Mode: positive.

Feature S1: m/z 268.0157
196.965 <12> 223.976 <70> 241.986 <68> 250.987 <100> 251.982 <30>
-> Likely inorganic or metal-containing ion. (p = 0.80). tR 2067 s. CE 20.

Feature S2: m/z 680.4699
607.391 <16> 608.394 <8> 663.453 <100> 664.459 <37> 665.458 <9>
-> Tentative formulas, best first: C38H66NO9+, score 0.11. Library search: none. tR 2055 s. CE 20.

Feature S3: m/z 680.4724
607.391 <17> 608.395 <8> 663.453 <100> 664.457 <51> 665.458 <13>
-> Tentative formulas, best first: C38H66NO9+, score 0.14. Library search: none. tR 2017 s. CE 20.

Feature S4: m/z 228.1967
81.070 <62> [C6H9+ loss of C7H17NO2] 83.085 <55> [C6H11+ loss of C7H15NO2] 89.038 <70> [C7H5+ loss of C6H21NO2] 95.086 <100> [C7H11+ loss of C6H15NO2] 109.101 <81> [C8H13+ loss of C5H13NO2]
185.084 <60>
-> Ion formula probably C13H26NO2+. (p = 0.89). tR 2035 s. CE 20.

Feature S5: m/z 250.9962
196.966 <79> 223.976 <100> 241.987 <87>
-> Likely inorganic or metal-containing ion. A better scan would help confirm this. (p = 0.70). tR 2072 s. CE 20.

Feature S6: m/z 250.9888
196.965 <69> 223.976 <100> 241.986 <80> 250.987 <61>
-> Likely inorganic or metal-containing ion. (p = 0.80). tR 2083 s. CE 20.

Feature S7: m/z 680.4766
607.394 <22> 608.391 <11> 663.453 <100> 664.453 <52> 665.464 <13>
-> Losses from the precursor: NH3 to 663.453. Tentative formulas, best first: C35H70NO9S+, score 0.35; C42H67NO4P+, score 0.24. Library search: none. tR 2064 s. CE 20.

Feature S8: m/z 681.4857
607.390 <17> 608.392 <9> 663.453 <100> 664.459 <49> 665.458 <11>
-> Losses from the precursor: NH3 to 664.459. Tentative formulas, best first: C41H65N2O6+, score 0.19. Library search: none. tR 2084 s. CE 20.

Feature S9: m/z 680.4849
607.390 <18> [C38H56O4P+ loss of C4H11N] 663.455 <100> [C42H64O4P+ loss of NH3] 664.457 <49> 665.463 <10>
-> Ion formula probably C42H67NO4P+. (p = 0.67). tR 2023 s. CE 20.

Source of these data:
Organism: Homo sapiens
Mass spectrometer: Bruker Impact II QqTOF
Clinical group: decompensated NAFLD-related cirrhosis
Method: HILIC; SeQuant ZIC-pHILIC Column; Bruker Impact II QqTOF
Material: serum
Run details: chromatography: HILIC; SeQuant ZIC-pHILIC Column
Title: Cirrhosis-related metabolomics study
